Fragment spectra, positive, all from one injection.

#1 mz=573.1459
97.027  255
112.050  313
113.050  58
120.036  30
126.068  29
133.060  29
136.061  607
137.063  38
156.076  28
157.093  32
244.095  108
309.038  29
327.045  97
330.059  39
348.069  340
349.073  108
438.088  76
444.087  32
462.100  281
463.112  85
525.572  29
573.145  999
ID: [M+H]+ of C19H25N8O11P; a weak lead is Nc1ccn(C2OC(CO)C(O)C2OP(=O)(O)OCC2OC(n3cnc4c(N)ncnc43)C(O)C2O)c(=O)n1 or something close to it. This scan alone may not settle the call. Estimated probability 0.50. Observed at 187 s.
Ranked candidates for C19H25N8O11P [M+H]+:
  22% CpA, Nc1ccn(C2OC(CO)C(OP(=O)(O)OCC3OC(n4cnc5c(N)ncnc54)C(O)C3O)C2O)c(=O)n1
  17% Nc1ccn(C2OC(COP(=O)(O)OC3C(CO)OC(n4cnc5c(N)ncnc54)C3O)C(O)C2O)c(=O)n1
  11% Nc1ccn(C2OC(COP(=O)(O)OC3C(O)C(CO)OC3n3cnc4c(N)ncnc43)C(O)C2O)c(=O)n1
  6% Nc1ccn(C2OC(CO)C(O)C2OP(=O)(O)OCC2OC(n3cnc4c(N)ncnc43)C(O)C2O)c(=O)n1
  3% Nc1ccn(C2OC(CO)C(OP(=O)(O)C(O)C3OC(n4cnc5c(N)ncnc54)C(O)C3O)C2O)c(=O)n1
  41% not listed
Assigned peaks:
  573.145 precursor
  156.076 C6H10N3O2+
  136.061 C5H6N5+
  133.060 C4H9N2O3+
  112.050 C4H6N3O+
  97.027 C5H5O2+

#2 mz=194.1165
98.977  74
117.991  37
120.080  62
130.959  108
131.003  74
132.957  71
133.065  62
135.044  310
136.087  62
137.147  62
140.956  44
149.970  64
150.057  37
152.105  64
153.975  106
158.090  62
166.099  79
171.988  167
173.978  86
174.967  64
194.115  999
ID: Precursor loses C2H2O to 152.105. Small ions: 120.080 C8H10N+. Observed at 189 s.

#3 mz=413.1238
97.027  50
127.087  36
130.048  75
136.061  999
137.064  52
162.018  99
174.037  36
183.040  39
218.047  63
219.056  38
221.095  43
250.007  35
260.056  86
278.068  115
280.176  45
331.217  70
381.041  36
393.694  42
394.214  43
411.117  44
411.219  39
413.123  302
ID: Tentative composition C15H21N6O6S+. Estimated probability 0.51. Observed at 188 s.
Assigned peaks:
  413.123 precursor
  221.095 C8H17N2O3S+ (loss of C7H4N4O3)
  218.047 C8H12NO4S+ (loss of C7H9N5O2)
  136.061 C5H6N5+
  97.027 C5H5O2+

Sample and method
Sample origin: Mus musculus
Instrument: Bruker impact HD (Q-TOF)
Preparation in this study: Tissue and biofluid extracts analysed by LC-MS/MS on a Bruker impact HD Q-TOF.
Sample metadata: time: embryonic day 17.5
Dataset: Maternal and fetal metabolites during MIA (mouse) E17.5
